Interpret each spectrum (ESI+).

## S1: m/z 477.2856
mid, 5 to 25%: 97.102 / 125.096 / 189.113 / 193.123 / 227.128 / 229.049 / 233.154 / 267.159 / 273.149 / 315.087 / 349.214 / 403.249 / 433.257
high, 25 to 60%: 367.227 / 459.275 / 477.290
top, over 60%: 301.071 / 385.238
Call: Composition C27H41O7+; not identified further. Elutes at 5.0 min.
Peak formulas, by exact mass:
  97.102 C7H13+
  125.096 C8H13O+
  189.113 C9H17O4+
  193.123 C12H17O2+
  227.128 C12H19O4+
  229.049 C13H9O4+
  233.154 C15H21O2+
  267.159 C15H23O4+
  273.149 C17H21O3+
  367.227 C24H31O3+
  385.238 C24H33O4+
  403.249 C24H35O5+
  433.257 C25H37O6+
  459.275 C27H39O6+
  477.290 C27H41O7+ (precursor)

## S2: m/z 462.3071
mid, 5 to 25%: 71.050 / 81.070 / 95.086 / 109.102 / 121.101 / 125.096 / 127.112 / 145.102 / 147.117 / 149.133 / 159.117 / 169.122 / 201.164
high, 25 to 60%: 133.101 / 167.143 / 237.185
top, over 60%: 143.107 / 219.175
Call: Likely formula C23H40O8 ([M+NH4]+, ion C23H44NO8+). Elutes at 5.0 min.
Peak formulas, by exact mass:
  71.050 C4H7O+
  81.070 C6H9+
  95.086 C7H11+
  109.102 C8H13+
  121.101 C9H13+
  125.096 C8H13O+
  127.112 C8H15O+
  133.101 C10H13+
  143.107 C8H15O2+
  145.102 C11H13+
  147.117 C11H15+
  149.133 C11H17+
  159.117 C12H15+
  167.143 C11H19O+
  169.122 C10H17O2+
  201.164 C15H21+
  219.175 C15H23O+
  237.185 C15H25O2+

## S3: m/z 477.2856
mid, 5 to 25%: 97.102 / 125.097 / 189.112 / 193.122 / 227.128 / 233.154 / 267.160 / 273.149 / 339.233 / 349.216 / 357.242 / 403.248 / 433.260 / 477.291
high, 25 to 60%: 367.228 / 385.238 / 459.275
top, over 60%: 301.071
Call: Composition C27H41O7+; not identified further. Elutes at 5.0 min.
Peak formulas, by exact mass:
  97.102 C7H13+
  125.097 C8H13O+
  189.112 C9H17O4+
  193.122 C12H17O2+
  227.128 C12H19O4+
  233.154 C15H21O2+
  267.160 C15H23O4+
  273.149 C17H21O3+
  339.233 C23H31O2+
  349.216 C24H29O2+
  357.242 C23H33O3+
  367.228 C24H31O3+
  385.238 C24H33O4+
  403.248 C24H35O5+
  433.260 C25H37O6+
  459.275 C27H39O6+
  477.291 C27H41O7+ (precursor)

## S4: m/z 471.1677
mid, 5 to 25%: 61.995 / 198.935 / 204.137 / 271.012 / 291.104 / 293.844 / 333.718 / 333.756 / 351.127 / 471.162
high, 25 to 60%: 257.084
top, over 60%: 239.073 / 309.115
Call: Ion formula probably C25H27O9+. This scan alone may not settle the call. Elutes at 5.0 min.

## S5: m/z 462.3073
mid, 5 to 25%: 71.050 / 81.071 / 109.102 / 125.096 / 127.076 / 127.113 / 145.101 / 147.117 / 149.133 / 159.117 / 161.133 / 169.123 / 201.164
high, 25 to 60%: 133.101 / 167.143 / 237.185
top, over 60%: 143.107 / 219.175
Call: Likely formula C23H40O8 ([M+NH4]+, ion C23H44NO8+). Elutes at 5.0 min.
Peak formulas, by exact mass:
  71.050 C4H7O+
  81.071 C6H9+
  109.102 C8H13+
  125.096 C8H13O+
  127.076 C7H11O2+
  127.113 C8H15O+
  133.101 C10H13+
  143.107 C8H15O2+
  145.101 C11H13+
  147.117 C11H15+
  149.133 C11H17+
  159.117 C12H15+
  161.133 C12H17+
  167.143 C11H19O+
  169.123 C10H17O2+
  201.164 C15H21+
  219.175 C15H23O+
  237.185 C15H25O2+

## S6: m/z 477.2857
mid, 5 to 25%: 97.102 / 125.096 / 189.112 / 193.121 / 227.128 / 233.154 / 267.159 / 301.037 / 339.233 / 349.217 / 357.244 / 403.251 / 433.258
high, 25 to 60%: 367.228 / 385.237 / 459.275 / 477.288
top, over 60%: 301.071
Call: Composition C27H41O7+; not identified further. Elutes at 5.0 min.
Peak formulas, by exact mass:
  97.102 C7H13+
  125.096 C8H13O+
  189.112 C9H17O4+
  227.128 C12H19O4+
  233.154 C15H21O2+
  267.159 C15H23O4+
  339.233 C23H31O2+
  349.217 C24H29O2+
  357.244 C23H33O3+
  367.228 C24H31O3+
  385.237 C24H33O4+
  433.258 C25H37O6+
  459.275 C27H39O6+
  477.288 C27H41O7+ (precursor)

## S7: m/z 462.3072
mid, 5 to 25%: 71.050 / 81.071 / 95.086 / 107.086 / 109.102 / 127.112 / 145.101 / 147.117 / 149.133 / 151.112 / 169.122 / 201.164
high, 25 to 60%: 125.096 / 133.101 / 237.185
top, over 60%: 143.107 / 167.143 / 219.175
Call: Likely formula C23H40O8 ([M+NH4]+, ion C23H44NO8+). Elutes at 5.0 min.
Peak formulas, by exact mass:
  71.050 C4H7O+
  81.071 C6H9+
  95.086 C7H11+
  107.086 C8H11+
  109.102 C8H13+
  125.096 C8H13O+
  127.112 C8H15O+
  133.101 C10H13+
  143.107 C8H15O2+
  145.101 C11H13+
  147.117 C11H15+
  149.133 C11H17+
  151.112 C10H15O+
  167.143 C11H19O+
  169.122 C10H17O2+
  201.164 C15H21+
  219.175 C15H23O+
  237.185 C15H25O2+

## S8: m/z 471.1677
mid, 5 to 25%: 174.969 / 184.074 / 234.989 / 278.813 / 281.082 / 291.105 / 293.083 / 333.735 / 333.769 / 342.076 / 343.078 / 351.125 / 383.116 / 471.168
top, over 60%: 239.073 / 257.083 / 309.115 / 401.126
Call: Ion formula probably C25H27O9+. This scan alone may not settle the call. Elutes at 5.1 min.

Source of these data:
Species: Hypericum kalmianum
Acquired on: Orbitrap Fusion
Study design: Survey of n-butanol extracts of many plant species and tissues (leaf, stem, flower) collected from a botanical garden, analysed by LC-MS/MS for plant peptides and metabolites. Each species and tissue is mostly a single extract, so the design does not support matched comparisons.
Material: leaf
Setting: botanical garden, adult live plants
Title: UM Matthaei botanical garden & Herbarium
Keywords: Plant peptides
Accession: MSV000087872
